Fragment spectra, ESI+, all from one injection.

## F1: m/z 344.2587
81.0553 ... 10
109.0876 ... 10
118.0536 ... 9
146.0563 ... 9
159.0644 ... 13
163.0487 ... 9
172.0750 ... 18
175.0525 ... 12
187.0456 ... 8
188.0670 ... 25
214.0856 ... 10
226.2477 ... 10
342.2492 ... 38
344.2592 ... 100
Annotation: Best ion formula, uncertain: C22H34NO2+. A better scan would help confirm this. Retention time: 5.7 min.

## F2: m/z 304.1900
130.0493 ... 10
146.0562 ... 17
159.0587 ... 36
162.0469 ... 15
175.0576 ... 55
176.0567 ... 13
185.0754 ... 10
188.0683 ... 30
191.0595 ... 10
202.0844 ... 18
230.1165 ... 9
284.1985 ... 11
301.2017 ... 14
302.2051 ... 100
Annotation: Ion formula C18H26NO3+; adduct and structure open. A better scan would help confirm this. Much of the strong signal is not assigned to this ion. Retention time: 4.7 min.

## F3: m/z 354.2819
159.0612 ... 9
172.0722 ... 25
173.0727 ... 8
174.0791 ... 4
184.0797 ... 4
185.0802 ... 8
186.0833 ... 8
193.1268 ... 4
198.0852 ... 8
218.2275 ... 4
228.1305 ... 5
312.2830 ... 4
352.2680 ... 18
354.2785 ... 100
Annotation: Best ion formula, uncertain: C24H36NO+. A better scan would help confirm this. Retention time: 5.8 min.

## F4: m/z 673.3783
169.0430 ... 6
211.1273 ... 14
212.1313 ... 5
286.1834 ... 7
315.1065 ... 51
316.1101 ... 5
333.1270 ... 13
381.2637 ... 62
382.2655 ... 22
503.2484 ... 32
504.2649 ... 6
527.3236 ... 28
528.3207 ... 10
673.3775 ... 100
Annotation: Tentatively Rha-Rha-C10-C10, CCCCCCCC(CC(=O)O)OC(=O)CC(CCCCCCC)OC1OC(C)C(O)C(O)C1OC1OC(C)C(O)C(O)C1O or a related isomer (C32H58O13, [M+Na]+). Likely class: Fatty Acyls. Confidence 0.63. Retention time: 5.0 min.
Possible structures for C32H58O13 [M+Na]+ (probability): Rha-Rha-C10-C10, CCCCCCCC(CC(=O)O)OC(=O)CC(CCCCCCC)OC1OC(C)C(O)C(O)C1OC1OC(C)C(O)C(O)C1O, p=0.63; CCCCCCCC(CC(=O)O)OC(=O)CC(CCCCCCC)OC1OC(C)C(O)C(OC2OC(C)C(O)C(O)C2O)C1O, p=0.06; CCCCCCCC(CC(=O)O)OC(=O)CC(CCCCCCC)OC1(OC2OC(C)C(O)C(O)C2O)COC(C)C(O)C1O, p=0.05; CCCCCC(C)C(CC(=O)O)OC(=O)CC(OC1OC(C)C(O)C(O)C1OC1OC(C)C(O)C(O)C1O)C(C)CCCCC, p=0.04; none of these, p=0.22

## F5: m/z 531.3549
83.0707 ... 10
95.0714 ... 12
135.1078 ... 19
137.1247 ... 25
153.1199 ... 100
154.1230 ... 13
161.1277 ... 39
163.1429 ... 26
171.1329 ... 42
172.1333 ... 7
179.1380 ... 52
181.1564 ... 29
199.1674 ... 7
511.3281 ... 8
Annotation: Best ion formula, uncertain: C28H51O9+. A better scan would help confirm this. Much of the strong signal is not assigned to this ion. Retention time: 5.6 min.

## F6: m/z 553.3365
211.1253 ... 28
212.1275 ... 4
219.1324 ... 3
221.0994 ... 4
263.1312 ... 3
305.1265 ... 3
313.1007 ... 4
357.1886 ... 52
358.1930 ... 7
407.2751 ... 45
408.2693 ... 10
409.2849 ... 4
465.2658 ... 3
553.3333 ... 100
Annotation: Neutral losses: C6H10O4 to 407.2751. Ion C28H50NaO9+, likely [M+Na]+ of C28H50O9; structure open. Likely class: Fatty Acyls. A better scan would help confirm this. Confidence 0.90. Retention time: 5.6 min.
Possible structures for C28H50O9 [M+Na]+ (probability): CCCCCCC=CCC(CC(=O)OC(CCCCCCC)CC(=O)O)OC1OC(C)C(O)C(O)C1O, p=0.16; CCCCCCCC=CC(CC(=O)O)OC(=O)CC(CCCCCCC)OC1OC(C)C(O)C(O)C1O (in silico), p=0.05; none of these, p=0.79

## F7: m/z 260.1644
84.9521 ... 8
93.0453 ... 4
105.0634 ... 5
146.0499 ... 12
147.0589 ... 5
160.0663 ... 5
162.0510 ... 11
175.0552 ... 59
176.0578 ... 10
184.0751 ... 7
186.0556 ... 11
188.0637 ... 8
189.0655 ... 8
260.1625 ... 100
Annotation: Best ion formula, uncertain: C16H22NO2+. A better scan would help confirm this. Much of the strong signal is not assigned to this ion. Retention time: 5.4 min.

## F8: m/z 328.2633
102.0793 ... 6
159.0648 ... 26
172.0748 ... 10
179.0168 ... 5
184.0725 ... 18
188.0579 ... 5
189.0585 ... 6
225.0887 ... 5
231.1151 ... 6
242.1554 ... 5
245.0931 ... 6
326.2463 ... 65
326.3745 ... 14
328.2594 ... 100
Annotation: Best ion formula, uncertain: C22H34NO+. A better scan would help confirm this. Retention time: 5.6 min.

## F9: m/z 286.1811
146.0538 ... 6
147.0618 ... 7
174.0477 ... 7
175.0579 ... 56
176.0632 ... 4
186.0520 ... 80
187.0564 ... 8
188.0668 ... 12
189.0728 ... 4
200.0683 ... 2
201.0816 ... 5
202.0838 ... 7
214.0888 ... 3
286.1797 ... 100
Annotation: Likely calcium adduct ion: CaC15H29NNa+. Confidence 0.79. Retention time: 5.1 min.

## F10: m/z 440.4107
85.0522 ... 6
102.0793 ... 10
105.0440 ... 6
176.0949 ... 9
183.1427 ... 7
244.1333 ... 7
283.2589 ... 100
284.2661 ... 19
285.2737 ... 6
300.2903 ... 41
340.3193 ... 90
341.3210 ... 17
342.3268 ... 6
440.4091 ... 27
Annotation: Peaks explained: 340.3193 C21H42NO2+, 300.2903 C18H38NO2+. Ion C27H54NO3+, likely [M+H]+ of C27H53NO3; structure open. Retention time: 5.6 min.

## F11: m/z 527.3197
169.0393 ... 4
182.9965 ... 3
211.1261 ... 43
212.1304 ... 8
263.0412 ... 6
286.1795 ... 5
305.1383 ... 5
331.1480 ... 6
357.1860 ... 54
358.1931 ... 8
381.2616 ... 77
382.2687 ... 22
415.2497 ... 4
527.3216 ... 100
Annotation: Neutral losses: C6H10O4 to 381.2616. Likely Rha-C10-C10, CCCCCCCC(CC(=O)O)OC(=O)CC(CCCCCCC)OC1OC(C)C(O)C(O)C1O or a close isomer (C26H48O9, [M+Na]+). Likely class: Fatty Acyls. Confidence 0.77. Retention time: 5.2 min.
Possible structures for C26H48O9 [M+Na]+ (probability): Rha-C10-C10, CCCCCCCC(CC(=O)O)OC(=O)CC(CCCCCCC)OC1OC(C)C(O)C(O)C1O, p=0.77; none of these, p=0.23

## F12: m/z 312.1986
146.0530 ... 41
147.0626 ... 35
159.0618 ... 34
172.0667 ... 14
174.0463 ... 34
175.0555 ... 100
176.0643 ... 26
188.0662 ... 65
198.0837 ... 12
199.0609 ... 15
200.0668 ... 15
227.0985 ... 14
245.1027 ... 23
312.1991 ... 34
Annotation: Best ion formula, uncertain: C20H26NO2+. A better scan would help confirm this. Much of the strong signal is not assigned to this ion. Retention time: 5.1 min.

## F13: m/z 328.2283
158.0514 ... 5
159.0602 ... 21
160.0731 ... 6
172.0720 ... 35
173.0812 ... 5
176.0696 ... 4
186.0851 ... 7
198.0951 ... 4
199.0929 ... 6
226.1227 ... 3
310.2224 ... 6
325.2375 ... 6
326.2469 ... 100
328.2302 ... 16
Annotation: Best ion formula, uncertain: C21H30NO2+. A better scan would help confirm this. Much of the strong signal is not assigned to this ion. Retention time: 5.1 min.

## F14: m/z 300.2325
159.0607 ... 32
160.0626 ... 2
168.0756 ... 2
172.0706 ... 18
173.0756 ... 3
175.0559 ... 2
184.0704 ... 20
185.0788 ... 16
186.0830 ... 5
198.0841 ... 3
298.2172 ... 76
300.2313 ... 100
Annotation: Best ion formula, uncertain: C20H30NO+. A better scan would help confirm this. Retention time: 5.0 min.

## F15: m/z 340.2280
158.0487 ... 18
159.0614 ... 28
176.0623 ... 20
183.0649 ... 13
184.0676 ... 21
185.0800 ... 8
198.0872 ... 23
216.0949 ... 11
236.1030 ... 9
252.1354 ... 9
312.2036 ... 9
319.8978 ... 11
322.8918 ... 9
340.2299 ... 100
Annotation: Best ion formula, uncertain: C22H30NO2+. A better scan would help confirm this. Much of the strong signal is not assigned to this ion. Retention time: 5.0 min.

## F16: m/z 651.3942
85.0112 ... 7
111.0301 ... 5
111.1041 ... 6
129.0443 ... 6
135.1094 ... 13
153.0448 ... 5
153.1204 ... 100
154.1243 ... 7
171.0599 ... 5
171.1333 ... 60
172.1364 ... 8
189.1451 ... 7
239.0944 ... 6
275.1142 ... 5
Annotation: Best ion formula, uncertain: C32H59O13+. A better scan would help confirm this. Much of the strong signal is not assigned to this ion. Retention time: 4.8 min.

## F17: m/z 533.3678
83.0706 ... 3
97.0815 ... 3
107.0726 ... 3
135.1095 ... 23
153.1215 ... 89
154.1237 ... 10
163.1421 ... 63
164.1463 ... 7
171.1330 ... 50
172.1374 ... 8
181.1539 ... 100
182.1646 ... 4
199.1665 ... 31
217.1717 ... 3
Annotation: Best ion formula, uncertain: C28H53O9+. A better scan would help confirm this. Much of the strong signal is not assigned to this ion. Retention time: 5.8 min.

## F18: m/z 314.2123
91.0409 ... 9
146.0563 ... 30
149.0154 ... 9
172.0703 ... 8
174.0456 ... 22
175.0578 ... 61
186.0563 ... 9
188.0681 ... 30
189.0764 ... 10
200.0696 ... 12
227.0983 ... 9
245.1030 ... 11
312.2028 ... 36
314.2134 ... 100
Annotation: Assigned ions: 200.0696 C12H10NO2+, 186.0563 C11H8NO2+. Best ion formula, uncertain: C20H28NO2+. Much of the strong signal is not assigned to this ion. Retention time: 5.2 min.

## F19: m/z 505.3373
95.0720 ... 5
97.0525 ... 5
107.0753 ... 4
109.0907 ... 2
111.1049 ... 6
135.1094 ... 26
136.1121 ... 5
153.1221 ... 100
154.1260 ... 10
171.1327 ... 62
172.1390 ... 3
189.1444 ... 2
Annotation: Best ion formula, uncertain: C26H49O9+. A better scan would help confirm this. Much of the strong signal is not assigned to this ion. Retention time: 5.3 min.

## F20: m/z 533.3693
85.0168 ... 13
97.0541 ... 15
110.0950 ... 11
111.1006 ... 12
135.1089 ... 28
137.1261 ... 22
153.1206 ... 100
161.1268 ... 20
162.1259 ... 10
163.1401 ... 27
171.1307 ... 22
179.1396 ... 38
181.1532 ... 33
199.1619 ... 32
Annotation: Best ion formula, uncertain: C28H53O9+. A better scan would help confirm this. Much of the strong signal is not assigned to this ion. Retention time: 5.4 min.

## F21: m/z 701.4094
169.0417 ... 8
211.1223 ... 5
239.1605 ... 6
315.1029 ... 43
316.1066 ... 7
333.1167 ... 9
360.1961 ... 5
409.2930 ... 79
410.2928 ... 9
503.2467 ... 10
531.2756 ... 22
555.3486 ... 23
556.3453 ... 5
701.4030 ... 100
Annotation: Neutral losses: C6H10O4 to 555.3486. Tentatively CCCCCCCCCC(CC(=O)O)OC(=O)CC(CCCCCCC)OC1OC(C)C(O)C(O)C1OC1OC(C)C(O)C(O)C1O or a related isomer (C34H62O13, [M+Na]+). Likely class: Fatty Acyls. Confidence 0.52. Retention time: 5.4 min.
Possible structures for C34H62O13 [M+Na]+ (probability): CCCCCCCCCC(CC(=O)O)OC(=O)CC(CCCCCCC)OC1OC(C)C(O)C(O)C1OC1OC(C)C(O)C(O)C1O, p=0.38; none of these, p=0.62

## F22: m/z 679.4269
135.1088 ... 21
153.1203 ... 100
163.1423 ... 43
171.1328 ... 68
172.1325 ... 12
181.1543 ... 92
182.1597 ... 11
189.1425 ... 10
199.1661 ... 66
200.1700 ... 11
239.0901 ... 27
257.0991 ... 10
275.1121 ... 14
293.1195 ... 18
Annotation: Best ion formula, uncertain: C34H63O13+. A better scan would help confirm this. Much of the strong signal is not assigned to this ion. Retention time: 5.4 min.

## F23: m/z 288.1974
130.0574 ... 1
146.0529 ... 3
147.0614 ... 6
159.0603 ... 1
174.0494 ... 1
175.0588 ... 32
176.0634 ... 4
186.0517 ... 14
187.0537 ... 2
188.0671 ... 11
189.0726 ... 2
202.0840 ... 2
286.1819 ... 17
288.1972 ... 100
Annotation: Likely calcium adduct ion: CaC17H30N+. Confidence 0.56. Retention time: 4.7 min.

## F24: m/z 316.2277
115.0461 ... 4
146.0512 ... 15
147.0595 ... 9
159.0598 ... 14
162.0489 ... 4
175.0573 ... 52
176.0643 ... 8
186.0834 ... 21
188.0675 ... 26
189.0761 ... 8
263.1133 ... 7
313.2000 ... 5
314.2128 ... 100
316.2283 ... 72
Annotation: Best ion formula, uncertain: C20H30NO2+. Retention time: 5.2 min.

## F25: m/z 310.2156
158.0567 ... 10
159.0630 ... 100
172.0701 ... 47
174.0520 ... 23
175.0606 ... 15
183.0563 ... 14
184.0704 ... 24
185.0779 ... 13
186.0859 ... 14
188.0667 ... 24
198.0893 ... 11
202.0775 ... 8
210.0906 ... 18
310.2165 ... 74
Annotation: Best ion formula, uncertain: C21H28NO+. A better scan would help confirm this. Much of the strong signal is not assigned to this ion. Retention time: 5.0 min.

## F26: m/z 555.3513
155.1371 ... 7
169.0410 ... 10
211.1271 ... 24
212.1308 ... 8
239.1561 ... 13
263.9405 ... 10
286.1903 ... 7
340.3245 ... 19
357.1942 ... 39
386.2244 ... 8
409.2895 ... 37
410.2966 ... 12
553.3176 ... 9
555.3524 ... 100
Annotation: Neutral losses: C6H10O4 to 409.2895. Best ion formula, uncertain: C28H52NaO9+. A better scan would help confirm this. Retention time: 5.9 min.

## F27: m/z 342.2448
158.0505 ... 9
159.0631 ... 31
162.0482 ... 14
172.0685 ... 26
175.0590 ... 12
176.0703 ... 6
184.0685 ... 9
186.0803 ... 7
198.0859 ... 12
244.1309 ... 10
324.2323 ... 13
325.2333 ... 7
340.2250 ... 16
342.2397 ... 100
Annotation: Neutral losses: H2O to 324.2323. Best ion formula, uncertain: C22H32NO2+. A better scan would help confirm this. Retention time: 5.2 min.

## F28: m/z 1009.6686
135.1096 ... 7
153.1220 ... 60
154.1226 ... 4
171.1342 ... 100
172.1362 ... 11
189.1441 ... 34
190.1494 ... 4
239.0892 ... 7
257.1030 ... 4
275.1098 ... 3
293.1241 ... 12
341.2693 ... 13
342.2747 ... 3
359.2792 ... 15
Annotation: Ion formula C52H97O18+; adduct and structure open. This ion alone may not settle the call. Much of the strong signal is not assigned to this ion. Retention time: 5.3 min.

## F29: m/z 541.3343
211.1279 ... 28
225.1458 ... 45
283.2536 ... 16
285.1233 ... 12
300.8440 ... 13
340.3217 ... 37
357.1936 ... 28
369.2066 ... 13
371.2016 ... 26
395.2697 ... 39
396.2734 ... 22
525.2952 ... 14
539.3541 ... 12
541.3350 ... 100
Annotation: Ion formula C27H50NaO9+; adduct and structure open. A better scan would help confirm this. Retention time: 5.5 min.

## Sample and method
Sample origin: Pseudomonas aeruginosa
Instrument: microTOF LC
Study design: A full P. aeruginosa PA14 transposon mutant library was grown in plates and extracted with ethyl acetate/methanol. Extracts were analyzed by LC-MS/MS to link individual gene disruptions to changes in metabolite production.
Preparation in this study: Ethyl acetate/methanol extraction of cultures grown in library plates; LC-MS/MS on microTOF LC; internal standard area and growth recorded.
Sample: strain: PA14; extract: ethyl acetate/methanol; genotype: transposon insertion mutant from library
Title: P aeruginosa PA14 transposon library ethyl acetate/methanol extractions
